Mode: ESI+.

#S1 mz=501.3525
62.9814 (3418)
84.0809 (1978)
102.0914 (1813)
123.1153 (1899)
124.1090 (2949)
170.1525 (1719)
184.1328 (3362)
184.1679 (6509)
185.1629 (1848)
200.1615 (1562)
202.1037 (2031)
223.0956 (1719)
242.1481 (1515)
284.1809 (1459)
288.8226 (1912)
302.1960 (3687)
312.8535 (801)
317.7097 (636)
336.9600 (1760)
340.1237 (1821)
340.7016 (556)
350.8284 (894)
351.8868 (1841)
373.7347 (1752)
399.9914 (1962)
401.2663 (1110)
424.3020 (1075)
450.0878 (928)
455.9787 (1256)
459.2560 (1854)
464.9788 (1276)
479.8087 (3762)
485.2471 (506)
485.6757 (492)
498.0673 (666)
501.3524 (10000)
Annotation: Low-mass fragments fit 102.0914 C5H12NO+, 84.0809 C5H10N+. No confident formula. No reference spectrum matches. tR 654 s.

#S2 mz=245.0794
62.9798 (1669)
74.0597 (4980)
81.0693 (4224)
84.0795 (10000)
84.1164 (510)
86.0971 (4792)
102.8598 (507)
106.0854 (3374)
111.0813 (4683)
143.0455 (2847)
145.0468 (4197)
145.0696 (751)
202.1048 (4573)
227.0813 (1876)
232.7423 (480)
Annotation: Low-mass fragments fit 111.0813 C7H11O+, 106.0854 C4H12NO2+, 86.0971 C5H12N+, 81.0693 C6H9+, 74.0597 C3H8NO+. No confident formula. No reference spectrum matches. tR 655 s.

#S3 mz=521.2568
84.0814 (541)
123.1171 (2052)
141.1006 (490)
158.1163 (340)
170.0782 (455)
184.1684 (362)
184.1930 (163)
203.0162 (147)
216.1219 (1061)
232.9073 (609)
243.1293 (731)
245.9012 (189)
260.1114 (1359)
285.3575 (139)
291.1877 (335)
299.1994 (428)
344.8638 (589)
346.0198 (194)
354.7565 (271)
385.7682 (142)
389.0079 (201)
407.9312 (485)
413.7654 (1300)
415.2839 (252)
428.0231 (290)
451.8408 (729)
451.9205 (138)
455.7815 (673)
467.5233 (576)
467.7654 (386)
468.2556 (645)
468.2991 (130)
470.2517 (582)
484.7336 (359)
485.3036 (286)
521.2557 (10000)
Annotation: Low-mass fragments fit 123.1171 C9H15+, 84.0814 C5H10N+. No confident formula. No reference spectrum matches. tR 657 s.

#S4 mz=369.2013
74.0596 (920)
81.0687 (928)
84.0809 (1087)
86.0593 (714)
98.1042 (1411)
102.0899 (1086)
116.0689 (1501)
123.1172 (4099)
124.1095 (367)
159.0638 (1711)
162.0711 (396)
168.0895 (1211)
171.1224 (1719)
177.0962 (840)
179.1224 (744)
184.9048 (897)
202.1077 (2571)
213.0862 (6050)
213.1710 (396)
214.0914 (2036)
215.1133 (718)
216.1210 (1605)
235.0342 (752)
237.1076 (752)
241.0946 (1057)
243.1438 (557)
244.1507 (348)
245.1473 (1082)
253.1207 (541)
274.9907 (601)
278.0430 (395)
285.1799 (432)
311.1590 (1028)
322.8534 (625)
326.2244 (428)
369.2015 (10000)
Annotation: Low-mass fragments fit 123.1172 C9H15+, 86.0593 C4H8NO+, 84.0809 C5H10N+, 74.0596 C3H8NO+. No confident formula. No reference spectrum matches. tR 660 s.

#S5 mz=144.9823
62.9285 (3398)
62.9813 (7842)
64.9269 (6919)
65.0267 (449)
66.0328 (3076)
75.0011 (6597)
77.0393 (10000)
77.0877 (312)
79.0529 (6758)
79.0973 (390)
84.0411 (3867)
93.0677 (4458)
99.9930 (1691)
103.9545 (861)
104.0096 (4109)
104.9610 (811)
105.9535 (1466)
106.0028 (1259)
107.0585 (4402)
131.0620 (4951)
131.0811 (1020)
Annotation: Reads as inorganic or metal-containing ion. This scan alone may not settle the call. tR 660 s.

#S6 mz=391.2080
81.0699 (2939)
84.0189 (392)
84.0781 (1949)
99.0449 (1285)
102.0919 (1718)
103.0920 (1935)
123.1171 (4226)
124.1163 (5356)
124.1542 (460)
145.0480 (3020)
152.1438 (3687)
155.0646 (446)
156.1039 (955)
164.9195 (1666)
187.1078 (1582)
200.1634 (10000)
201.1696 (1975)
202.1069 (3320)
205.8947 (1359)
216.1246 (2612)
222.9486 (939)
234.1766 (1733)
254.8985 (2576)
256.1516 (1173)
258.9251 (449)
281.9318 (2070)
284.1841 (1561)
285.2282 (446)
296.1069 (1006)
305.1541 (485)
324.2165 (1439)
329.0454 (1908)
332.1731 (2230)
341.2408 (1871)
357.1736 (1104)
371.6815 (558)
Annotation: Low-mass fragments fit 152.1438 C10H18N+, 123.1171 C9H15+, 102.0919 C5H12NO+, 99.0449 C5H7O2+, 81.0699 C6H9+. No confident formula. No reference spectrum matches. tR 660 s.

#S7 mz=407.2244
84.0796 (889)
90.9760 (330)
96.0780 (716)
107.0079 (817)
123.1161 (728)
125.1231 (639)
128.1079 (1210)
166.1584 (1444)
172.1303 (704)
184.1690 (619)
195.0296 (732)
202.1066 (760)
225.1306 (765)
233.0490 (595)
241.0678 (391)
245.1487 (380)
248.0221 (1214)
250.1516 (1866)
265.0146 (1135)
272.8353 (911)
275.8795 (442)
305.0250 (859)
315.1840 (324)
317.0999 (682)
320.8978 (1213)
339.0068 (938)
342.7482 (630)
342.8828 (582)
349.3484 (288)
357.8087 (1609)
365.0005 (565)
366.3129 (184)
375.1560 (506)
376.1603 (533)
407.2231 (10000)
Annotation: Low-mass fragments fit 166.1584 C11H20N+, 123.1161 C9H15+. No confident formula. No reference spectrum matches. tR 665 s.

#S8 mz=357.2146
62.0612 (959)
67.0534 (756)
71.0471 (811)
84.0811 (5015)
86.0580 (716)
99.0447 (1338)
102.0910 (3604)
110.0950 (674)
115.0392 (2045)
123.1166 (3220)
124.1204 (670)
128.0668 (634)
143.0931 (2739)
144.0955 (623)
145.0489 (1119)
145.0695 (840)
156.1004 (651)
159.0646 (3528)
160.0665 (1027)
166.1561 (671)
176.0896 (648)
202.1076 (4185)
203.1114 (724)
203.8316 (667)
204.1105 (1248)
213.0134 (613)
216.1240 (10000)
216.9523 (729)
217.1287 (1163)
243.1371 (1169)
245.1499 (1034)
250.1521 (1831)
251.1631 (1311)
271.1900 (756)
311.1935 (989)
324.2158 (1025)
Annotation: Low-mass fragments fit 123.1166 C9H15+, 115.0392 C5H7O3+, 99.0447 C5H7O2+, 84.0811 C5H10N+, 67.0534 C5H7+. No confident formula. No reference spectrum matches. tR 668 s.

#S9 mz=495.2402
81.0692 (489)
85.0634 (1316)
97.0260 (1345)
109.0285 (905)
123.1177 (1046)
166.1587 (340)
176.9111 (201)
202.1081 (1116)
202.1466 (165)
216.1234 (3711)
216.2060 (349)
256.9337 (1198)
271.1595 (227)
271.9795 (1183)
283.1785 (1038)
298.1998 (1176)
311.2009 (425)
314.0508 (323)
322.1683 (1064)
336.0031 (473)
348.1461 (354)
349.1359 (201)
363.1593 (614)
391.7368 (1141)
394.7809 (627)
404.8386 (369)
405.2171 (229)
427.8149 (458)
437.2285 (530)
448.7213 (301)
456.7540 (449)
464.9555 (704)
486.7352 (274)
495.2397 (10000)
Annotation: Low-mass fragments fit 166.1587 C11H20N+, 109.0285 C6H5O2+, 81.0692 C6H9+. No confident formula. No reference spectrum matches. tR 671 s.

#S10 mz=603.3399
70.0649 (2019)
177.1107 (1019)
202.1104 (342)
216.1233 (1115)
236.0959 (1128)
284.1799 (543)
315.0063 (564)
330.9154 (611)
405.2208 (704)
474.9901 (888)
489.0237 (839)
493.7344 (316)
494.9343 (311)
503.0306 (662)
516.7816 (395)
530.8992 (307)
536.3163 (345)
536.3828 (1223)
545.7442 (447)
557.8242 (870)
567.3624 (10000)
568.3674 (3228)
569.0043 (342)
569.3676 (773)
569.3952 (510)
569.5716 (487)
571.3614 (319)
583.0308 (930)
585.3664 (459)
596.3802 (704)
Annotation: Mass differences fit HCl to 567.3624. Low-mass fragments fit 70.0649 C4H8N+. No confident formula. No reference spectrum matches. tR 674 s.

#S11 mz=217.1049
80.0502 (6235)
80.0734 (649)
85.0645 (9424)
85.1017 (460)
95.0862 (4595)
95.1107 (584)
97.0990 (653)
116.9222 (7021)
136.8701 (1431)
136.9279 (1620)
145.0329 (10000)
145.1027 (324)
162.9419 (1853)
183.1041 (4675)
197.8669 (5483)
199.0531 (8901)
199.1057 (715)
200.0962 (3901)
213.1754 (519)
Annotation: Low-mass fragments fit 80.0502 C5H6N+. No confident formula. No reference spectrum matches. tR 676 s.

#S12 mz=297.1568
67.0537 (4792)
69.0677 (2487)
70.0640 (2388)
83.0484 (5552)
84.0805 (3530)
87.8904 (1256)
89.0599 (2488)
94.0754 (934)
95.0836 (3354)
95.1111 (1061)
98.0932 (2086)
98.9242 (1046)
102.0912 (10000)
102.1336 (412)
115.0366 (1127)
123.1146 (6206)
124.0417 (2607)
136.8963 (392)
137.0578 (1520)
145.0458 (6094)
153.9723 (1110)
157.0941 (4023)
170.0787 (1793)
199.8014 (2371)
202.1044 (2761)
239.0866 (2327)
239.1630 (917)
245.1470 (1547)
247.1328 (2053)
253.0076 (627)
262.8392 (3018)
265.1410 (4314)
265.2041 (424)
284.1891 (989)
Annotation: Low-mass fragments fit 89.0599 C4H9O2+, 84.0805 C5H10N+, 67.0537 C5H7+. No confident formula. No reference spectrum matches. tR 676 s.

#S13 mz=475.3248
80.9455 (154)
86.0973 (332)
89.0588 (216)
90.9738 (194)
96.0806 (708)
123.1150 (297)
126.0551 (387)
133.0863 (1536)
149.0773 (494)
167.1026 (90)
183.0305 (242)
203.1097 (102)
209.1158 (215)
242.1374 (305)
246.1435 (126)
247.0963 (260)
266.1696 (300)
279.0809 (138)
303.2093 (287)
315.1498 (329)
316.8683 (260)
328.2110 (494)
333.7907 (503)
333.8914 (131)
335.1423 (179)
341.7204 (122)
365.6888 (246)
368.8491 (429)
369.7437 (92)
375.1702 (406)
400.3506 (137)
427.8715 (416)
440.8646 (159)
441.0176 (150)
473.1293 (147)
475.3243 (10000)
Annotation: Low-mass fragments fit 133.0863 C6H13O3+, 126.0551 C6H8NO2+, 96.0806 C6H10N+, 89.0588 C4H9O2+. No confident formula. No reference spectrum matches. tR 681 s.

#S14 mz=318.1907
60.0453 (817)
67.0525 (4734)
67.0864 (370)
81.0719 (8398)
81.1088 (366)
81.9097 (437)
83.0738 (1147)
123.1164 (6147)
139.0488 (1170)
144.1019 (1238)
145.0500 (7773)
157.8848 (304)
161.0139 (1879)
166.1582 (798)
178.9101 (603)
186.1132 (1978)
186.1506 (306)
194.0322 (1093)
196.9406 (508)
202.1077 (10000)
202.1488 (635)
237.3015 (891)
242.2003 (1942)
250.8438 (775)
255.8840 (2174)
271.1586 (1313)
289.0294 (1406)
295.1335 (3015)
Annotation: Tentative composition C15H28NO6+. tR 687 s.

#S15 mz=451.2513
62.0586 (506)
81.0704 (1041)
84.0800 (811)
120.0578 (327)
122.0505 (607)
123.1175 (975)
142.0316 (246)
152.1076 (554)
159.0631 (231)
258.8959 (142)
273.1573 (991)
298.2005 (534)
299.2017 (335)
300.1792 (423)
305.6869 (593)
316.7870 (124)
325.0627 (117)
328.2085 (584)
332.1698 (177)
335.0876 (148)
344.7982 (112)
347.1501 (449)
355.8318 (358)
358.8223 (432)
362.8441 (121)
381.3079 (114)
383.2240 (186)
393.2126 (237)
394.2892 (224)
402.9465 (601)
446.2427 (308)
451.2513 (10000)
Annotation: Low-mass fragments fit 152.1076 C9H14NO+, 123.1175 C9H15+, 84.0800 C5H10N+, 81.0704 C6H9+. No confident formula. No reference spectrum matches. tR 689 s.

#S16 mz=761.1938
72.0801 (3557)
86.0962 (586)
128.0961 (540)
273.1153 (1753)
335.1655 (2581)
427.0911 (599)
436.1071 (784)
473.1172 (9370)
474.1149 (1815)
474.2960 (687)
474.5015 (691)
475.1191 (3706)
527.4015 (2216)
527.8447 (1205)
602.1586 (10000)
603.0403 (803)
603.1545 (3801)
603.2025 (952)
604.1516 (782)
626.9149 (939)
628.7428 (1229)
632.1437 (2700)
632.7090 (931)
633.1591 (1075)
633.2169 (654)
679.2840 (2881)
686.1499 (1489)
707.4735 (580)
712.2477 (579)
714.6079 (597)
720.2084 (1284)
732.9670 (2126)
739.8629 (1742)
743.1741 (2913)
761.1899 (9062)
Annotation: Low-mass fragments fit 86.0962 C5H12N+, 72.0801 C4H10N+. No confident formula. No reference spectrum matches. tR 690 s.

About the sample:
Source: Homo sapiens
Acquired on: 6540 Q-TOF LC/MS
Time: 16 h
Material: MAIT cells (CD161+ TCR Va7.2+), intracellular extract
Treatment: IL-12/IL-18 cytokines
Project: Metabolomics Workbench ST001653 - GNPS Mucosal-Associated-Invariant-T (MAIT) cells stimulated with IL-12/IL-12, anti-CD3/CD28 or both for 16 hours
